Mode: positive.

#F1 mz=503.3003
[74.000,3]
[95.085,4]
[121.101,3]
[156.014,4]
[165.127,7] "C11H17O+"
[219.137,6] "C14H19O2+"
[247.134,4] "C15H19O3+"
[399.250,6]
[421.274,4]
[425.267,5]
[443.278,100] "C27H39O5+ (C2H4O2 lost)"
[443.337,6]
[449.267,5] "C29H37O4+ (3 H2O lost)"
[457.294,10] "C28H41O5+ (CH2O2 lost)"
[467.279,13] "C29H39O5+ (2 H2O lost)"
[485.288,54] "C29H41O6+ (H2O lost)"
[499.602,4]
Best ion formula, uncertain: C29H43O7+. Eluted at 315 s.

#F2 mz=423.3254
[147.958,4]
[150.879,4]
[191.179,5] "C14H23+"
[219.138,9] "C14H19O2+"
[233.153,13]
[405.315,10] "C29H41O+ (H2O lost)"
[423.325,100] "precursor"
Best ion formula, uncertain: C29H43O2+. Eluted at 316 s.

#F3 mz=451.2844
[177.127,4] "C12H17O+"
[187.112,4] "C13H15O+"
[233.153,5] "C15H21O2+"
[265.158,4] "C19H21O+"
[267.174,5] "C19H23O+"
[281.154,4] "C19H21O2+"
[283.169,11] "C19H23O2+"
[309.183,11]
[319.205,4] "C23H27O+"
[321.186,3] "C22H25O2+"
[323.201,15] "C22H27O2+"
[335.200,4] "C23H27O2+"
[337.215,5] "C23H29O2+"
[341.213,3] "C22H29O3+"
[363.195,7] "C24H27O3+ (C5H12O lost)"
[373.213,5]
[377.211,8] "C25H29O3+ (C4H10O lost)"
[381.207,7] "C24H29O4+ (C5H10 lost)"
[387.266,4]
[391.224,15]
[395.221,3] "C25H31O4+ (C4H8 lost)"
[405.278,7] "C28H37O2+ (CH2O2 lost)"
[408.232,5] "C26H32O4+•"
[409.236,4] "C26H33O4+ (C3H6 lost)"
[415.262,11] "C29H35O2+ (2 H2O lost)"
[423.290,5] "C28H39O3+ (CO lost)"
[433.273,45] "C29H37O3+ (H2O lost)"
[451.283,100] "precursor"
Best ion formula, uncertain: C29H39O4+. Eluted at 317 s.
Structure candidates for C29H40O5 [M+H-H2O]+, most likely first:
Antcin B, C=C(CCC(C)C1CCC2C3=C(C(=O)CC21C)C1(C)CCC(=O)C(C)C1CC3=O)C(C)C(=O)O: 0.14
not listed: 0.86

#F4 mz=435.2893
[69.071,5] "C5H9+"
[109.102,6] "C8H13+"
[137.032,5]
[167.070,10] "C9H11O3+"
[181.049,6]
[199.111,7] "C14H15O+"
[209.080,7]
[223.149,6] "C17H19+"
[237.163,15] "C18H21+"
[249.163,9] "C19H21+"
[265.158,21] "C19H21O+"
[267.173,70]
[269.190,15] "C19H25O+"
[275.179,7] "C21H23+"
[293.189,25]
[307.204,22]
[333.220,7] "C24H29O+"
[337.215,7] "C23H29O2+ (C6H10O lost)"
[347.199,9] "C24H27O2+ (C5H12O lost)"
[365.210,25] "C24H29O3+ (C5H10 lost)"
[375.227,9]
[375.268,13] "C27H35O+ (C2H4O2 lost)"
[379.224,7]
[393.241,16]
[399.268,12] "C29H35O+ (2 H2O lost)"
[405.278,8] "C28H37O2+ (CH2O lost)"
[417.277,45] "C29H37O2+ (H2O lost)"
[435.288,100] "precursor"
Best ion formula, uncertain: C29H39O3+. Eluted at 319 s.

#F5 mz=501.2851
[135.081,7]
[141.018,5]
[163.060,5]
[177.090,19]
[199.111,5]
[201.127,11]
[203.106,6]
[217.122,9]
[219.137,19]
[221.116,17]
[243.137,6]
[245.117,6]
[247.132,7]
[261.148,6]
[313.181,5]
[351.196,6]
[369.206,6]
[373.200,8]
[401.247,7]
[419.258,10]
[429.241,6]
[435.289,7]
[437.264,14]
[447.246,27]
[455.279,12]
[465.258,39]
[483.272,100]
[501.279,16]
Composition C29H41O7+; not identified further. Eluted at 320 s.

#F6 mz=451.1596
[137.060,6] "C8H9O2+"
[165.055,6] "C9H9O3+"
[178.063,2]
[179.070,15] "C10H11O3+"
[181.049,10]
[183.064,3]
[208.073,6]
[225.075,100] "C11H13O5+"
[226.083,4]
[275.163,2]
[280.118,2]
[281.153,3]
[391.225,3]
[405.278,8]
[433.272,12]
Ion C22H27O10+, likely [M+H]+ of C22H26O10; structure open. Eluted at 323 s.
Structure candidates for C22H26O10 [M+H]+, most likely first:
COc1cc(C(=O)C(CO)Oc2c(OC)cc(C(=O)CCO)cc2OC)cc(OC)c1O (in silico): 0.12
COc1cc(C(=O)CC(O)Oc2c(OC)cc(C(=O)CCO)cc2OC)cc(OC)c1O: 0.03
not listed: 0.85

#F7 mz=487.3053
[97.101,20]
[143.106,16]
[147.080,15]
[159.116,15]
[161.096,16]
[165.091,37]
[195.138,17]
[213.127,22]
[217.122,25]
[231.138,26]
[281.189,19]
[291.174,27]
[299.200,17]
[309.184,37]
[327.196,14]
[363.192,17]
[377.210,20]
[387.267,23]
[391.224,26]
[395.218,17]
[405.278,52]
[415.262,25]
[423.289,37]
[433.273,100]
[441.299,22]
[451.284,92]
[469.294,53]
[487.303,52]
Losses from the precursor: H2O to 469.294, 2 H2O to 451.284, 3 H2O to 433.273, CH2O2 + H2O to 423.289. Small ions: 159.116 C12H15+, 97.101 C7H13+. Eluted at 324 s.

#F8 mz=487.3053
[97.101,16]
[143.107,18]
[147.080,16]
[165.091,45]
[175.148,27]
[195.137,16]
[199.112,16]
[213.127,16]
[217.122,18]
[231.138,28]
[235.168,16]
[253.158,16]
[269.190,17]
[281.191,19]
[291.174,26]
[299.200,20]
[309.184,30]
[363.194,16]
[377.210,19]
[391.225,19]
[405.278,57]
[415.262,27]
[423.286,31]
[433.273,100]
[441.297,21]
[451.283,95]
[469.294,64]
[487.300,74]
Losses from the precursor: H2O to 469.294, 2 H2O to 451.283, 3 H2O to 433.273. Small ions: 97.101 C7H13+. Eluted at 325 s.

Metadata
Source: Camellia japonica
Instrument: Orbitrap Fusion
This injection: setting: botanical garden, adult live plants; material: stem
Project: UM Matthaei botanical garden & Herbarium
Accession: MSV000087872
